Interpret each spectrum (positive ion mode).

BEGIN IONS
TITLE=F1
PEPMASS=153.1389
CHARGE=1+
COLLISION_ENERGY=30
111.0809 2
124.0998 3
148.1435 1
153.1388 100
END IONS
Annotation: Tentative composition C9H17N2+. RT 1 s.

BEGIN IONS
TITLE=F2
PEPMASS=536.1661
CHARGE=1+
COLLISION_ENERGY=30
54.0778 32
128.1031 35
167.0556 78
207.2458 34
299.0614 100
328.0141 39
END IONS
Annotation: Likely siloxane background ion. This scan alone may not settle the call. RT 2 s.

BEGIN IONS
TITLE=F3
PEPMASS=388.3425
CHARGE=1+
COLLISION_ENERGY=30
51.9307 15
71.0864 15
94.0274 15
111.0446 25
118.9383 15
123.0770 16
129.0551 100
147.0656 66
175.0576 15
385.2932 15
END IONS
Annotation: [M+NH4]+ of C22H42O4; a weak lead is Di(2-ethylhexyl) adipate, CCCCC(CC)COC(=O)CCCCC(=O)OCC(CC)CCCC or something close to it. Likely class: Fatty Acyls. RT 2 s.
Structure candidates for C22H42O4 [M+NH4]+, most likely first: 31% Di(2-ethylhexyl) adipate, CCCCC(CC)COC(=O)CCCCC(=O)OCC(CC)CCCC | 4% dioctan-2-yl hexanedioate, CCCCCCC(C)OC(=O)CCCCC(=O)OC(C)CCCCCC | 3% Dioctyl adipate, CCCCCCCCOC(=O)CCCCC(=O)OCCCCCCCC | 62% other
Peaks: 71.0864 C5H11+ | 111.0446 C6H7O2+ | 129.0551 C6H9O3+ | 147.0656 C6H11O4+

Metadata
Species: Homo sapiens
Mass spectrometer: Thermo Q Exactive Orbitrap
This injection: material: whole blood; extract: methanol; clinical group: healthy control; method: reversed-phase C18, positive mode; sample source: Whole blood; disease state: Healthy control
Data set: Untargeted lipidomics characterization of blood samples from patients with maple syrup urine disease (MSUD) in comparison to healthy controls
